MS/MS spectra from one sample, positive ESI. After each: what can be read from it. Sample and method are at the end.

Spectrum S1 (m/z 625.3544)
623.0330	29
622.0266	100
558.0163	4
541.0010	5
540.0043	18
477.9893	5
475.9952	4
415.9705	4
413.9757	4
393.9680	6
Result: Best ion formula, uncertain: C40H49O6+. This spectrum alone may not be enough to confirm it. Much of the strong signal is not assigned to this ion. Observed at 4.3 min.

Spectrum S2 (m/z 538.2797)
520.2665	9
503.2716	10
502.2624	14
413.2719	8 = C23H41O4S+ (C3H4NNaO3 lost)
395.2592	7
337.2477	5
248.1695	7
150.0065	8
148.0029	100
86.0999	5
Result: Ion C26H45NNaO7S+, likely [M+Na]+ of C26H45NO7S; structure open. Likely class: Steroids and steroid derivatives. Observed at 4.2 min.

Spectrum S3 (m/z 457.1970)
281.1517	11
194.0548	5
193.0484	16 = C10H9O4+
185.1594	7
178.0605	7
177.0546	100 = C10H9O3+
159.0907	8 = C10H11N2+
145.0286	55 = C9H5O2+
120.0814	7 = C8H10N+
117.0374	8
Result: Ion C24H29N2O7+, likely [M+H]+ of C24H28N2O7; structure open. Likely class: Cinnamic acids and derivatives. Observed at 4.1 min.

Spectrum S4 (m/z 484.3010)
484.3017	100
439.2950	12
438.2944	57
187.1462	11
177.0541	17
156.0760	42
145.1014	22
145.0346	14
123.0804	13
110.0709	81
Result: Precursor loses CH2O2 to 438.2944. By mass alone: 156.0760 C6H10N3O2+, 145.1014 C11H13+, 123.0804 C8H11O+, 110.0709 C5H8N3+. No formula scored well. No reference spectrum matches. Observed at 4.2 min.

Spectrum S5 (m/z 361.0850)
256.0416	4
230.0432	5
229.0498	18
228.0469	100 = C13H10NOS+ (C4H7NO4 lost)
212.0188	2
194.0617	6
182.0577	11 = C9H10O4+•
166.0662	2
159.0246	2
Result: Ion C17H17N2O5S+, likely [M+H]+ of C17H16N2O5S; structure open. Observed at 4.6 min.

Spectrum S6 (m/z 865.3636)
602.2107	14
601.2148	35
462.2750	19 = C30H38O4+•
425.1667	27
309.0689	15
265.1584	11 = C19H21O+
207.0641	18 = C11H11O4+
193.0864	10 = C11H13O3+
177.0546	100 = C10H9O3+
147.0469	10
Result: Best ion formula, uncertain: C46H57O16+. Observed at 4.5 min.

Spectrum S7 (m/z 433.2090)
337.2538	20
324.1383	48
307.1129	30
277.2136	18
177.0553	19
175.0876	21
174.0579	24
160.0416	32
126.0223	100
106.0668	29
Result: No formula scored well. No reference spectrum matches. Observed at 4.6 min.

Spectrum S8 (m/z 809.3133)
633.2712	9
442.2041	13
441.2017	20 = C24H29N2O6+
369.1255	6
265.1538	44 = C14H21N2O3+
208.0683	10
207.0645	71 = C11H11O4+
178.0571	15
177.0544	100 = C10H9O3+
175.0383	7 = C10H7O3+
Result: Best ion formula, uncertain: C41H49N2O15+. Observed at 4.5 min.

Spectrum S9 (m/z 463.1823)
463.1826	100 = C24H28N2NaO6+ (precursor)
460.6777	12
448.1604	10 = C23H25N2NaO6+•
249.1237	10
199.1427	10 = C10H19N2O2+
177.0535	48 = C10H9O3+
159.1202	9
145.0288	21 = C9H5O2+
110.0716	13
105.0696	11 = C8H9+
Result: [M+Na]+ of C24H28N2O6; best candidate, uncertain: Diferuloyl putrescine, COc1cc(C=CC(=O)NCCCCNC(=O)C=Cc2ccc(O)c(OC)c2)ccc1O. Another ion of the same compound would help confirm this. Observed at 4.4 min.

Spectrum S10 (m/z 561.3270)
333.1792	16 = C18H25N2O4+
305.1834	13
229.1520	13
213.0747	8 = C10H13O5+
192.1004	100 = C9H12N4O+•
147.0405	9 = C4H7N2O4+
145.1028	8
120.0793	21
120.0551	9 = C6H6N3+
116.0670	10
Result: Ion C29H45N4O7+, likely [M+H]+ of C29H44N4O7; structure open. This scan alone may not settle the call. Observed at 4.2 min.

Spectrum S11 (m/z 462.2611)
264.1408	9
263.1404	25
246.0979	7
200.1284	19 = C10H18NO3+
177.0501	9 = C5H9N2O5+
173.1322	16 = C13H17+
172.1336	91 = C9H18NO2+
120.0810	100 = C8H10N+
116.0698	75 = C5H10NO2+
86.0957	13 = C5H12N+
Result: Best ion formula, uncertain: C24H36N3O6+. Observed at 4.2 min.

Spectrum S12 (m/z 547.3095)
291.1669	39
229.1521	20
213.1249	11 = C13H15N3+•
178.0859	95 = C10H12NO2+
178.0567	24
177.0551	100 = C10H9O3+
177.0329	13
147.0469	20
145.0314	36
120.0833	13
Result: Ion C28H43N4O7+, likely [M+H]+ of C28H42N4O7; structure open. This scan alone may not settle the call. Observed at 4.2 min.

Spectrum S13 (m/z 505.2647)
331.0785	23 = C15H13N3O6+•
263.1403	15 = C17H17N3+•
228.0489	11 = C9H10NO6+
215.1440	18
187.1457	20
177.0525	24 = C8H7N3O2+•
120.0804	100 = C8H10N+
116.0720	32
103.0563	12
86.0986	21
Result: Ion C25H37N4O7+, likely [M+H]+ of C25H36N4O7; structure open. Observed at 4.1 min.

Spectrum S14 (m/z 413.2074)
250.1411	12
237.1541	11
228.0463	17
177.0535	100 = C10H9O3+
149.0603	28 = C9H9O2+
148.0448	12
147.0447	29 = C9H7O2+
145.0297	75
117.0309	10
107.0502	11
Result: Ion C23H29N2O5+, likely [M+H]+ of C23H28N2O5; structure open. This scan alone may not settle the call. Observed at 4.1 min.

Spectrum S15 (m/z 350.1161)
333.0964	10
259.0745	11 = C10H15N2O4S+ (C6H5N lost)
201.0649	23 = C11H9N2O2+ (C5H11NO2S lost)
173.0727	18
160.0430	100 = C6H10NO2S+ (C10H10N2O2 lost)
160.0173	11
156.0862	8
115.0221	8
114.0368	19 = C5H8NS+
106.0644	34 = C7H8N+
Result: Likely Ampicillin, CC1(C)SC2C(NC(=O)C(N)c3ccccc3)C(=O)N2C1C(=O)O or a close isomer (C16H19N3O4S, [M+H]+). Observed at 4.4 min.
Ranked candidates for C16H19N3O4S [M+H]+: Ampicillin, CC1(C)SC2C(NC(=O)C(N)c3ccccc3)C(=O)N2C1C(=O)O: 0.80; CC1(C)SC(=O)C(NC(=O)C(N)c2ccccc2)=CNC1C(=O)O: 0.03; not listed: 0.17

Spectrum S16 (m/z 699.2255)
350.1194	43
334.0951	25
333.0894	88
324.1349	24
207.0669	22
201.0675	37 = C6H11N5OS+•
191.0779	21 = C5H11N4O4+
174.0541	28 = C10H8NO2+
163.0863	25 = C9H11N2O+
106.0654	100 = C7H8N+
Result: Likely CC1(C)SC(C(NC(=O)C(N)c2ccccc2)C(=O)NC(C(=O)NC2C(=O)N3C2SC(C)(C)C3C(=O)O)c2ccccc2)NC1C(=O)O or a close isomer (C32H38N6O8S2, [M+H]+). Likely class: Peptidomimetics. Observed at 4.5 min.
Ranked candidates for C32H38N6O8S2 [M+H]+: CC1(C)SC(C(NC(=O)C(N)c2ccccc2)C(=O)NC(C(=O)NC2C(=O)N3C2SC(C)(C)C3C(=O)O)c2ccccc2)NC1C(=O)O: 0.75; not listed: 0.25

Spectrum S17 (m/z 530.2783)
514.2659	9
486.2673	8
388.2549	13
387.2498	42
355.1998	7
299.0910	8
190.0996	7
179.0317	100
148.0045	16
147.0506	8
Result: Best ion formula, uncertain: C26H44NO8S+. This scan alone may not settle the call. Much of the strong signal is not assigned to this ion. Observed at 4.4 min.

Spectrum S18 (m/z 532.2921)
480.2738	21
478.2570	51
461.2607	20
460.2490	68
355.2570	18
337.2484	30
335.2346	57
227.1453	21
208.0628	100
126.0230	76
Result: Ion C26H46NO8S+, likely [M+H]+ of C26H45NO8S; structure open. Observed at 4.2 min.

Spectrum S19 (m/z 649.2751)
359.1957	12 = C20H27N2O4+
303.1723	12
280.1187	30
266.1576	10
265.1499	34
248.1266	11 = C14H18NO3+
231.0635	19
229.1512	16
177.0535	100 = C10H9O3+
167.0725	18 = C12H9N+•
Result: Ion C35H41N2O10+, likely [M+H]+ of C35H40N2O10; structure open. This scan alone may not settle the call. Observed at 4.3 min.

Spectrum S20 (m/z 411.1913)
228.0511	7
178.0559	14
177.0538	100 = C10H9O3+ feruloyl acylium
149.0591	10 = C9H9O2+
148.0484	8
147.0452	58
146.0324	5
145.0286	74 = C9H5O2+
119.0491	11 = C8H7O+ (*C=Cc1ccc(O)cc1)
117.0327	12 = C8H5O+
Result: [M+H]+ of C23H26N2O5, probably COc1cc(C=CC(=O)NCCCCNC(=O)C=Cc2ccc(O)cc2)ccc1O. Likely class: Cinnamic acids and derivatives. Observed at 4.2 min.
Ranked candidates for C23H26N2O5 [M+H]+: COc1cc(C=CC(=O)NCCCCNC(=O)C=Cc2ccc(O)cc2)ccc1O: 0.70; Coumaroyl feruloylputrescine, COc1cc(C=CC(=O)N(CCCCN)C(=O)C=Cc2ccc(O)cc2)ccc1O: 0.04; not listed: 0.26

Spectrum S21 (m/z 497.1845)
253.1327	25
192.0469	32 = C10H10NOS+
184.0735	15
177.0533	6
174.0546	25 = C10H8NO2+
160.0446	11
120.0802	68 = C8H10N+
107.0683	14
106.0651	100 = C7H8N+
103.0528	11
Result: Ion C25H29N4O5S+, likely [M+H]+ of C25H28N4O5S; structure open. Observed at 4.4 min.
Ranked candidates for C25H28N4O5S [M+H]+: CC1(C)SC2C(NC(=O)C(NC(=O)C(N)Cc3ccccc3)c3ccccc3)C(=O)N2C1C(=O)O: 0.06; CNC(C(=O)NC(C(=O)NC1C(=O)N2C1SC(C)(C)C2C(=O)O)c1ccccc1)c1ccccc1 (in silico): 0.04; not listed: 0.90

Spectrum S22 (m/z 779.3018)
464.2803	9 = C29H38NO4+
463.2703	10
462.2675	10
442.2088	8
441.1991	17 = C21H31NO9+•
291.1273	7
265.1539	25 = C14H21N2O3+
178.0598	8
177.0550	100 = C10H9O3+
145.0274	7 = C9H5O2+
Result: Ion C40H47N2O14+, likely [M+H]+ of C40H46N2O14; structure open. This scan alone may not settle the call. Observed at 4.6 min.

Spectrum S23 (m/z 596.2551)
463.2698	38
462.2674	100 = C22H40NO9+ (C4H6OS2 lost)
338.2554	23
337.2504	69
319.2396	25
227.1429	27 = C16H19O+
213.1650	13
209.1327	13 = C16H17+
208.0636	19 = C7H14NO4S+
126.0228	18
Result: Tentatively 3-Sulfocholyltaurine, CC(CCC(=O)NCCS(=O)(=O)O)C1CCC2C3C(O)CC4CC(OS(=O)(=O)O)CCC4(C)C3CC(O)C12C or a related isomer (C26H45NO10S2, [M+H]+). Observed at 4.1 min.
Ranked candidates for C26H45NO10S2 [M+H]+: 3-Sulfocholyltaurine, CC(CCC(=O)NCCS(=O)(=O)O)C1CCC2C3C(O)CC4CC(OS(=O)(=O)O)CCC4(C)C3CC(O)C12C: 0.40; CC(CCC(=O)NCCS(=O)(=O)O)C1CCC2C3C(OS(=O)(=O)O)CC4CC(O)CCC4(C)C3CC(O)C12C: 0.13; CC(CCC(=O)NCCS(=O)(=O)O)C1CCC2C3C(OS(=O)(=O)O)C(O)C4CC(O)CCC4(C)C3CCC12C: 0.06; not listed: 0.41

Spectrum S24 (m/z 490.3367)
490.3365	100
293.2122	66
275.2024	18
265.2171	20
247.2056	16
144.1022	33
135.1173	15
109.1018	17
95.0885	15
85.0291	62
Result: By mass alone: 144.1022 C7H14NO2+. No formula scored well. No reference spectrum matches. Observed at 4.4 min.

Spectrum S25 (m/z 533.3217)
464.2642	19
463.2719	35
462.2664	100 = C26H40NO4S+ (H9NO3 lost)
408.2719	17 = C23H38NO5+ (C3H11NO2S lost)
337.2498	71 = C16H37N2O3S+ (C10H12O4 lost)
227.1446	27
213.1644	17
208.0586	22
126.0225	40 = C2H8NO3S+
120.0800	19 = C8H10N+
Result: Tentatively Taurocholic acid, CC(CCC(=O)NCCS(=O)(=O)O)C1CCC2C3C(O)CC4CC(O)CCC4(C)C3CC(O)C12C or a related isomer (C26H45NO7S, [M+NH4]+). This scan alone may not settle the call. Observed at 4.6 min.

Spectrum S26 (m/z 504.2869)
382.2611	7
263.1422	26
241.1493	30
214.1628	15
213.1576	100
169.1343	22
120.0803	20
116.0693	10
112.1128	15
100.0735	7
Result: Best ion formula, uncertain: C26H39N4O6+. The selected precursor is its M+1 isotope peak. Observed at 4.2 min.

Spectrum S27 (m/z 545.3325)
318.1845	2
317.1822	9 = C13H25N4O5+
290.1943	4
289.1902	20 = C17H25N2O2+
229.1530	3
177.1106	11
176.1064	100 = C11H14NO+
116.0693	3
Result: Ion C29H45N4O6+, likely [M+H]+ of C29H44N4O6; structure open. Observed at 4.4 min.

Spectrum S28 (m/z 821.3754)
462.2647	17 = C29H36NO4+
412.1958	13
411.1901	64 = C23H27N2O5+
336.1148	10
265.1508	48 = C9H21N4O5+
235.1428	100 = C13H19N2O2+
177.0544	83 = C10H9O3+
175.0568	9
174.0568	10
147.0474	36
Result: Best ion formula, uncertain: C46H53N4O10+. Observed at 4.3 min.

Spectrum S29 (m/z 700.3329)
539.2808	28
538.2814	100
521.2722	21
520.2714	59
502.2556	51
484.2433	60
462.2666	29
414.2726	14 = C24H39NaO4+•
413.2601	43
395.2554	34 = C24H36NaO3+
Result: Tentatively CC(CCC(=O)NCCS(=O)(=O)O)C1CCC2C3C(O)CC4CC(OC5OC(CO)C(O)C(O)C5O)CCC4(C)C3CC(O)C12C or a related isomer (C32H55NO12S, [M+Na]+). Observed at 4.3 min.

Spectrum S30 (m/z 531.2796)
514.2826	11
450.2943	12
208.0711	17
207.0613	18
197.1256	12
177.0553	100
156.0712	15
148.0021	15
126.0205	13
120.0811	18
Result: By mass alone: 120.0811 C8H10N+. No formula scored well. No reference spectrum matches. Observed at 4.2 min.

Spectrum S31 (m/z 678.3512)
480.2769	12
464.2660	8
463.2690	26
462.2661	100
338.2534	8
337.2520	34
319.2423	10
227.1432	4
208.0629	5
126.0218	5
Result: Ion C32H56NO12S+, likely [M+H]+ of C32H55NO12S; structure open. Observed at 4.3 min.

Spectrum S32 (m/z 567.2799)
338.1822	9
310.1969	11 = C12H28N3O6+
262.1241	21
261.1225	100 = C14H17N2O3+
259.1077	24 = C14H15N2O3+
233.1307	11
200.1095	9
197.1060	23 = C13H13N2+
192.0657	17 = C10H10NO3+
120.0834	13
Result: Best ion formula, uncertain: C30H39N4O7+. Observed at 4.6 min.

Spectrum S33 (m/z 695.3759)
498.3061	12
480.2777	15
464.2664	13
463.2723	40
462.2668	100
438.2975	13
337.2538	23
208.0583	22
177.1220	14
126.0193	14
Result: Best ion formula, uncertain: C32H59N2O12S+. This scan alone may not settle the call. Observed at 4.3 min.

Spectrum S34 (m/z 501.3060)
274.1644	10
273.1588	30 = C16H21N2O2+
246.1665	11
245.1645	100 = C15H21N2O+
229.1539	8 = C11H21N2O3+
217.1678	44
134.0971	18 = C9H12N+
132.0795	13
116.0700	8 = C5H10NO2+
98.0977	8
Result: Best ion formula, uncertain: C27H41N4O5+. This scan alone may not settle the call. Observed at 4.5 min.

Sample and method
Organism or sample type: Mus musculus
MS platform: maXis
Preparation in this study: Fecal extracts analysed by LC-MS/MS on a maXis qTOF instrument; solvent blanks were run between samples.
Run details: method: maXis qTOF, LC-MS/MS; material: feces; treatment: antibiotics (ampicillin, vancomycin, neomycin, metronidazole) and bile acid gavage; time: week 2, t=0
Dataset: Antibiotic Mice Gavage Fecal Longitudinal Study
